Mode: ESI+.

add_spectrum(title=1, precursorMz=363.1718, productMz=[251.0467, 307.1096, 363.1727, 133.0856, 195.1225], int=[100, 88, 23, 13, 8], ann=["C12H12O4P+ loss of C8H16", "C16H20O4P+ loss of C4H8", "C20H28O4P+ precursor", "", ""])
C20H28O4P+; most likely C20H27O4P as [M+H]+. No structure assigned. Class: Organic phosphoric acids and derivatives. Confidence 0.71. tR 1131 s.
Chance of each structure for C20H27O4P [M+H]+: 28% bis(4-tert-butylphenyl) hydrogen phosphate, CC(C)(C)c1ccc(OP(=O)(O)Oc2ccc(C(C)(C)C)cc2)cc1 | 8% bis(2-tert-butylphenyl) hydrogen phosphate, CC(C)(C)c1ccccc1OP(=O)(O)Oc1ccccc1C(C)(C)C | 64% none of these

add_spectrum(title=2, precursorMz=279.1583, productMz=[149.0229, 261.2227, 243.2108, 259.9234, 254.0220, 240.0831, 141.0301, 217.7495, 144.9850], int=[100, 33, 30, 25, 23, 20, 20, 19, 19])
C16H23O4+; most likely C16H22O4 as [M+H]+. No structure assigned. tR 1159 s.

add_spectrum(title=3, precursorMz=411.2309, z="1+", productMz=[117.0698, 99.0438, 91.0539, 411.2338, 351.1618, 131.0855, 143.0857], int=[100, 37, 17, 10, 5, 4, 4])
Ranked ion formulas (unconfirmed): C29H31O2+ 0.69; C21H35N2O4S+ 0.30. If C29H31O2+: main product ions: 143.0857 C11H11+, 131.0855 C10H11+, 117.0698 C9H9+, 99.0438 C5H7O2+, 91.0539 C7H7+. tR 1182 s.

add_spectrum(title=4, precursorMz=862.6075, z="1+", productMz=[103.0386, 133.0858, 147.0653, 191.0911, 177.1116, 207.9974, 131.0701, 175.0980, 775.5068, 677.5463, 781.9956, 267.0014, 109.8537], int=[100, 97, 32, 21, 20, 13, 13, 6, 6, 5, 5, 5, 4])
Small ions: 133.0858 C6H13O3+, 131.0701 C6H11O3+, 103.0386 C4H7O3+. Commonly read as 133.0858 (polyethylene glycol unit), though other structures fit. tR 1200 s.

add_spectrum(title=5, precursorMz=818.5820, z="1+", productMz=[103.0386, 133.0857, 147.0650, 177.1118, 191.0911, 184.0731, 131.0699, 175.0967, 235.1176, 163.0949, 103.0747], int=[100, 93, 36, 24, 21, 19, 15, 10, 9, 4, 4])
Small ions: 133.0857 C6H13O3+, 103.0386 C4H7O3+. Commonly read as 133.0857 (polyethylene glycol unit), though other structures fit. tR 1208 s.

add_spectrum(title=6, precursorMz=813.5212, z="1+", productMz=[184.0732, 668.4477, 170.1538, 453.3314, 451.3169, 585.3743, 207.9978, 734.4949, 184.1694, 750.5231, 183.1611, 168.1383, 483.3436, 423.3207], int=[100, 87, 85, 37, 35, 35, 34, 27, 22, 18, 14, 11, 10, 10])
Small ions: 170.1538 C10H20NO+, 168.1383 C10H18NO+. tR 1220 s.

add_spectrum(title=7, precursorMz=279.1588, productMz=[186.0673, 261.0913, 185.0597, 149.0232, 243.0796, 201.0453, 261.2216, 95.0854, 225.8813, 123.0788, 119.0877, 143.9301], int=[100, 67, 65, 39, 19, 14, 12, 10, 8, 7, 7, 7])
Best ion formula, uncertain: C16H23O4+. tR 1221 s.

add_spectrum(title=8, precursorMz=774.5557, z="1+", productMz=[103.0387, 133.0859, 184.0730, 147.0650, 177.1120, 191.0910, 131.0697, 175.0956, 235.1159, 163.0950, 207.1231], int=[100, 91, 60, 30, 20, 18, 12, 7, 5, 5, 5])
Small ions: 133.0859 C6H13O3+, 103.0387 C4H7O3+. Commonly read as 133.0859 (polyethylene glycol unit), though other structures fit. tR 1231 s.

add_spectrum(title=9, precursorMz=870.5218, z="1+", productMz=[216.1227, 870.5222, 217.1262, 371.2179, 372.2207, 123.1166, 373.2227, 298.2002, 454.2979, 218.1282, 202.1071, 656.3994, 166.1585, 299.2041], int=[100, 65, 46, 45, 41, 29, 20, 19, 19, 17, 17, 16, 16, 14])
Small ions: 166.1585 C11H20N+, 123.1166 C9H15+. tR 1236 s.

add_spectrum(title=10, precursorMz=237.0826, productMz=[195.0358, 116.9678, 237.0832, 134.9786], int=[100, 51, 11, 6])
Likely calcium adduct ion: CaC8H21O3S+. Confidence 0.93. tR 1249 s.

add_spectrum(title=11, precursorMz=686.5029, z="1+", productMz=[103.0387, 133.0858, 147.0651, 191.0914, 177.1119, 131.0703, 175.0962, 235.1174, 121.0865, 163.0965, 207.1225], int=[100, 97, 37, 26, 22, 15, 11, 8, 6, 5, 4], ann=["C4H7O3+", "C6H13O3+", "C6H11O4+", "C8H15O5+", "C8H17O4+", "C6H11O3+", "C8H15O4+", "C10H19O6+", "C5H13O3+", "C7H15O4+", "C9H19O5+"])
C34H72NO12+; most likely C34H68O12 as [M+NH4]+. No structure assigned. Class: Carboxylic acids and derivatives. Confidence 0.86. tR 1253 s.
Chance of each structure for C34H68O12 [M+NH4]+: 38% CCCCCCCCCCCCCCOCCOCCOCCOCCOCCOCCOCCOCCOCCOCC(=O)O | 12% CCCCCCCCCCOCCOCCOCCOCCOCCOCCOCCOCCOCCOCC(=O)OC(C)(C)C | 4% CCCCCCCCCCCCCCOC(=O)COCCOCCOCCOCCOCCOCCOCCOCCOCCO (in silico) | 46% none of these

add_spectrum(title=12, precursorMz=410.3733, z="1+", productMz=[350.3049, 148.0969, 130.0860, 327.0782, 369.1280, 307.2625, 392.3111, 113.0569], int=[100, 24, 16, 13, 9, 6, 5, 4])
Small ions: 148.0969 C6H14NO3+, 130.0860 C6H12NO2+. tR 1256 s.

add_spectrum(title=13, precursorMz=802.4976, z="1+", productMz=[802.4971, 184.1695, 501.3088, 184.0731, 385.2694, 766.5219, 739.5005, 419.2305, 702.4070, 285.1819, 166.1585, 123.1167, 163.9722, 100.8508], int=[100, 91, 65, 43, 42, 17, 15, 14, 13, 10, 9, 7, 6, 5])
Mass differences fit HCl to 766.5219. Small ions: 166.1585 C11H20N+, 123.1167 C9H15+. tR 1277 s.

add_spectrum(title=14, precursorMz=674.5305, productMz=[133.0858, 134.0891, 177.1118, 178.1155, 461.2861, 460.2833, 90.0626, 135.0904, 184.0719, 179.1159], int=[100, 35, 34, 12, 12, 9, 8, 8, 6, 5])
Best ion formula, uncertain: C34H74NO11+. What was isolated is the M+2 isotope of that ion. Confidence 0.56. tR 1282 s.

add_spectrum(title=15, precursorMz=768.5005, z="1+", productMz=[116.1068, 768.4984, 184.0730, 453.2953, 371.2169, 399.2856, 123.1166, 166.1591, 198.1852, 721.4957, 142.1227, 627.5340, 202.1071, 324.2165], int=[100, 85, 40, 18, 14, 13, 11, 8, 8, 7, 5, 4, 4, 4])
Small ions: 166.1591 C11H20N+, 142.1227 C8H16NO+, 123.1166 C9H15+, 116.1068 C6H14NO+. tR 1291 s.

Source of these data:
Sample origin: Papio anubis
Instrument: LTQ Orbitrap Velos (Thermo Scientific)
Material: fetal cardiac tissue
Data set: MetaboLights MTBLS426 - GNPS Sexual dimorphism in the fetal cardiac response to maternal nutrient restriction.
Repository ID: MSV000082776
